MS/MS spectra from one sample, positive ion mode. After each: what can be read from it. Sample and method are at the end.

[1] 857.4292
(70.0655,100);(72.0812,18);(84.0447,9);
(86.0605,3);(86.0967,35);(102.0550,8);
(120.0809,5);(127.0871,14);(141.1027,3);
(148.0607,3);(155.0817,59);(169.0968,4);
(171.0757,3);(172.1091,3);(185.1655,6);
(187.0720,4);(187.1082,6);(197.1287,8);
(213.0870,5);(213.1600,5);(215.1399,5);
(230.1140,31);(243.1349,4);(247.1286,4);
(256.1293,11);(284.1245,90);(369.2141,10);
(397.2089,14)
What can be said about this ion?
Small ions: 155.0817 C7H11N2O2+, 127.0871 C6H11N2O+, 102.0550 C4H8NO2+, 86.0967 C5H12N+, 84.0447 C4H6NO+, 72.0812 C4H10N+, 70.0655 C4H8N+. Retention 286 s.

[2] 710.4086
(55.0548,5) "C4H7+";(70.0655,62) "C4H8N+";(72.0811,100) "C4H10N+";
(84.0445,2);(86.0966,43) "C5H12N+";(102.0550,2);
(127.0867,19) "C6H11N2O+";(155.0816,17) "C7H11N2O2+";(169.1337,19) "C9H17N2O+";
(181.0973,11) "C9H13N2O2+";(185.1649,4) "C10H21N2O+";(197.1286,10) "C10H17N2O2+";
(199.1078,9) "C9H15N2O3+";(209.0923,13) "C10H13N2O3+";(213.1598,1);
(215.1394,65) "C10H19N2O3+";(227.1030,4);(272.1608,16);
(280.1658,12) "C14H22N3O3+";(308.1607,4);(310.2127,1);
(326.1721,3);(385.2450,3);(393.2495,4);
(421.2443,3);(439.2543,2);(478.2667,2);
(496.2774,1)
Best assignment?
[M+H]+ of C33H55N7O10; probably CC(C)CC(NC(=O)C(NC(=O)C1CCCN1C(=O)C(N)CCC(=O)O)C(C)C)C(=O)NCC(=O)N1CCCC1C(=O)NC(C(=O)O)C(C)C or a near isomer. Retention 287 s.
Chance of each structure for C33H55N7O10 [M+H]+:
- CC(C)CC(NC(=O)C(NC(=O)C1CCCN1C(=O)C(N)CCC(=O)O)C(C)C)C(=O)NCC(=O)N1CCCC1C(=O)NC(C(=O)O)C(C)C 0.74
- other 0.26

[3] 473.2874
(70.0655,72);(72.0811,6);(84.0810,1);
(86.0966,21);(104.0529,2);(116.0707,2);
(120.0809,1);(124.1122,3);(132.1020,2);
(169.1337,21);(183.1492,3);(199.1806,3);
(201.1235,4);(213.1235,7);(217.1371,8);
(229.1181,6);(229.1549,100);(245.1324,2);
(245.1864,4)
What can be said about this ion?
Small ions: 86.0966 C5H12N+, 72.0811 C4H10N+, 70.0655 C4H8N+. Ranked ion formulas (unconfirmed): C23H41N2O8+ 0.22. Retention 286 s.

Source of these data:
Organism: Bacteroides thetaiotaomicron
Mass spectrometer: Q Exactive
Preparation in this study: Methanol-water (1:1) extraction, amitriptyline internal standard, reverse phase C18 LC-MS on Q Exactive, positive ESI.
Treatment: phloretin
Strain: VPI-5482
Dose: 100 uL
Medium: diluted BHI
Method: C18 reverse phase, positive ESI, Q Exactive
Material: culture supernatant
Extract: methanol-water (1:1)
Setting: anaerobic
Time: 6 h
Study: Bacteroides thetaiotaomicron
Keywords: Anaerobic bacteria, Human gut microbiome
